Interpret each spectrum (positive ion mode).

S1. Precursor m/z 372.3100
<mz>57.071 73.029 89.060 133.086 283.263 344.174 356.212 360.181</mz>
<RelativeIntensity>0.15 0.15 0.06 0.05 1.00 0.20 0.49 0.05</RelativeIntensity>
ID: Best ion formula, uncertain: C21H42NO4+. A better scan would help confirm this. (p = 0.83). Eluted at 10.4 min.
Peak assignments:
57.071 = C4H9+
73.029 = C3H5O2+
283.263 = C18H35O2+

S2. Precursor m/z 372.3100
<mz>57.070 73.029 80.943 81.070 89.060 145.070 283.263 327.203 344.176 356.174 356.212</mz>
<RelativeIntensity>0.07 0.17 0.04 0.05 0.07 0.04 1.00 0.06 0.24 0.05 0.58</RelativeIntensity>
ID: Best ion formula, uncertain: C21H42NO4+. A better scan would help confirm this. (p = 0.85). Eluted at 10.4 min.
Peak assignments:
57.070 = C4H9+
73.029 = C3H5O2+
81.070 = C6H9+
283.263 = C18H35O2+

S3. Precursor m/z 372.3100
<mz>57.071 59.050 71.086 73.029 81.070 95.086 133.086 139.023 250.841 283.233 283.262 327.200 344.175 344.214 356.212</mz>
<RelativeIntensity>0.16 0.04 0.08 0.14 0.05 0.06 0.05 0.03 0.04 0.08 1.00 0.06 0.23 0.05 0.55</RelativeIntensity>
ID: Best ion formula, uncertain: C21H42NO4+. A better scan would help confirm this. (p = 0.84). Eluted at 10.4 min.
Peak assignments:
57.071 = C4H9+
71.086 = C5H11+
73.029 = C3H5O2+
81.070 = C6H9+
95.086 = C7H11+
283.262 = C18H35O2+

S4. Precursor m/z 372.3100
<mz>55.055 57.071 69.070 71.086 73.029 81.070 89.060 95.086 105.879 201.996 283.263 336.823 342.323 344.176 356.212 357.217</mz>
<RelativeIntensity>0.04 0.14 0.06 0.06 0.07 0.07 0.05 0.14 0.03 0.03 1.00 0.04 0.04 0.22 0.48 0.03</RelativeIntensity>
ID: Best ion formula, uncertain: C21H42NO4+. A better scan would help confirm this. (p = 0.85). Eluted at 10.5 min.
Peak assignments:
57.071 = C4H9+
69.070 = C5H9+
71.086 = C5H11+
73.029 = C3H5O2+
81.070 = C6H9+
95.086 = C7H11+
283.263 = C18H35O2+

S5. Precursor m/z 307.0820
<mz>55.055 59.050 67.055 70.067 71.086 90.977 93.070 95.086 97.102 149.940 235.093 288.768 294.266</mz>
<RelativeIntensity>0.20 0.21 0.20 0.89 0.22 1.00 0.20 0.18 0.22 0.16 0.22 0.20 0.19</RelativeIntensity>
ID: Small ions: 97.102 C7H13+, 95.086 C7H11+, 93.070 C7H9+, 71.086 C5H11+, 67.055 C5H7+, 59.050 C3H7O+, 55.055 C4H7+. Formula: undetermined. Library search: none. Eluted at 10.5 min.

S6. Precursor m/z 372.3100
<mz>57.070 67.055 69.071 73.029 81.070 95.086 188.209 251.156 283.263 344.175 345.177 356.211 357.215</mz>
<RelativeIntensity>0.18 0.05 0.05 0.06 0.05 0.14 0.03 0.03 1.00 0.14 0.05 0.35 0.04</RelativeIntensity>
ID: Best ion formula, uncertain: C21H42NO4+. A better scan would help confirm this. (p = 0.85). Eluted at 10.5 min.
Peak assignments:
57.070 = C4H9+
67.055 = C5H7+
69.071 = C5H9+
73.029 = C3H5O2+
81.070 = C6H9+
95.086 = C7H11+
283.263 = C18H35O2+

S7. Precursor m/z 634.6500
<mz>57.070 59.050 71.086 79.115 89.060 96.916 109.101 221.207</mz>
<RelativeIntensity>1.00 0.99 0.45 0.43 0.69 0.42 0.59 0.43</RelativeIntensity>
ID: Best ion formula, uncertain: C42H84NO2+. (p = 0.58). Eluted at 10.5 min.
Peak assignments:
57.070 = C4H9+
59.050 = C3H7O+
71.086 = C5H11+
109.101 = C8H13+

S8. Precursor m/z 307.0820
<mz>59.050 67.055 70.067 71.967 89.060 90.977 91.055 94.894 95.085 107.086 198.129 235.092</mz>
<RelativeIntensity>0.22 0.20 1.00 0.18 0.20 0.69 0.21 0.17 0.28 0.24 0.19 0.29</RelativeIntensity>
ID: Small ions: 107.086 C8H11+, 91.055 C7H7+, 89.060 C4H9O2+, 70.067 C4H8N+, 67.055 C5H7+, 59.050 C3H7O+. Often a marker: 91.055 (benzyl or tropylium), 89.060 (polyethylene glycol unit), 70.067 (proline immonium); isomers are possible. Formula: undetermined. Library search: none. Eluted at 10.5 min.

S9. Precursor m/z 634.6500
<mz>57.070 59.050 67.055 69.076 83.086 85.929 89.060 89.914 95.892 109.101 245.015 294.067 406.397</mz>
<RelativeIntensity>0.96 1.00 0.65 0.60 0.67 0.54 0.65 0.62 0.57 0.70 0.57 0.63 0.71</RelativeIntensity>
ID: Best ion formula, uncertain: C42H84NO2+. (p = 0.64). Eluted at 10.5 min.
Peak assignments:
57.070 = C4H9+
59.050 = C3H7O+
67.055 = C5H7+
83.086 = C6H11+
109.101 = C8H13+

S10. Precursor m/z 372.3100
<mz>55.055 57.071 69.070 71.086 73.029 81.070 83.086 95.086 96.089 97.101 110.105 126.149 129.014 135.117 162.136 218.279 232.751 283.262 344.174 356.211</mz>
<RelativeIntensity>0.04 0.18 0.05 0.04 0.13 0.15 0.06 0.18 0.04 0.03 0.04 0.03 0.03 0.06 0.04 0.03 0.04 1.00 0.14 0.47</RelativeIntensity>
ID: Best ion formula, uncertain: C21H42NO4+. (p = 0.63). Eluted at 10.5 min.
Peak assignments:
55.055 = C4H7+
57.071 = C4H9+
69.070 = C5H9+
71.086 = C5H11+
73.029 = C3H5O2+
81.070 = C6H9+
83.086 = C6H11+
95.086 = C7H11+
135.117 = C10H15+
283.262 = C18H35O2+

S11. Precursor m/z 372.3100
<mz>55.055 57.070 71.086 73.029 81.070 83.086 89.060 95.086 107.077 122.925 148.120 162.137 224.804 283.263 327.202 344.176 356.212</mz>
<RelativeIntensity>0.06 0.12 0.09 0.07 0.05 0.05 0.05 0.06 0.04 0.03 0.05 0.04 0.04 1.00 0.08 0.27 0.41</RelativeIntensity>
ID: Best ion formula, uncertain: C21H42NO4+. A better scan would help confirm this. (p = 0.85). Eluted at 10.5 min.
Peak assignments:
55.055 = C4H7+
57.070 = C4H9+
71.086 = C5H11+
73.029 = C3H5O2+
81.070 = C6H9+
83.086 = C6H11+
95.086 = C7H11+
283.263 = C18H35O2+

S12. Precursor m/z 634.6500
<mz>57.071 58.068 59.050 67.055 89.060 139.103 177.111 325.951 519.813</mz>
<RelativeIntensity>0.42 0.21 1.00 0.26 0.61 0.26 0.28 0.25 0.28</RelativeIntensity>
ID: Best ion formula, uncertain: C42H84NO2+. (p = 0.52). Eluted at 10.5 min.
Peak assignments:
57.071 = C4H9+
59.050 = C3H7O+
67.055 = C5H7+

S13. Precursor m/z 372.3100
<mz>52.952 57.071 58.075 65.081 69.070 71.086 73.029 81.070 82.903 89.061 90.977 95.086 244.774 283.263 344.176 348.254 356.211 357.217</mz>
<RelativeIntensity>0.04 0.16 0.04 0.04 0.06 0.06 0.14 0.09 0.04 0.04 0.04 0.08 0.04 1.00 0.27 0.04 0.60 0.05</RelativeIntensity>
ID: Best ion formula, uncertain: C21H42NO4+. A better scan would help confirm this. (p = 0.85). Eluted at 10.6 min.
Peak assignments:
57.071 = C4H9+
69.070 = C5H9+
71.086 = C5H11+
73.029 = C3H5O2+
81.070 = C6H9+
95.086 = C7H11+
283.263 = C18H35O2+

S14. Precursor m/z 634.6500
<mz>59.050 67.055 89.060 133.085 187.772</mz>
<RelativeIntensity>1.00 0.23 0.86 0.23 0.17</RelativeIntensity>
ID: Best ion formula, uncertain: C42H84NO2+. A better scan would help confirm this. (p = 0.71). Eluted at 10.6 min.
Peak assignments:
59.050 = C3H7O+
67.055 = C5H7+

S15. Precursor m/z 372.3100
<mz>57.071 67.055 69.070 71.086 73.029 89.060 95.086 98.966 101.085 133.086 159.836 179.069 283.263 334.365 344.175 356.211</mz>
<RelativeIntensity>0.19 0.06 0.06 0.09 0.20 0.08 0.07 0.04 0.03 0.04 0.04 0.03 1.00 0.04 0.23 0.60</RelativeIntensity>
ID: Best ion formula, uncertain: C21H42NO4+. A better scan would help confirm this. (p = 0.84). Eluted at 10.6 min.
Peak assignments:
57.071 = C4H9+
67.055 = C5H7+
69.070 = C5H9+
71.086 = C5H11+
73.029 = C3H5O2+
95.086 = C7H11+
283.263 = C18H35O2+

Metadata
Source: Papio
MS platform: Q Exactive
Preparation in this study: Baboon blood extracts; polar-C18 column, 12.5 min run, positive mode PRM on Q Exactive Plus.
Material: blood
Method: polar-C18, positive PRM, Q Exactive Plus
Dataset: Massive UTEP BB Pos PRM 04192019
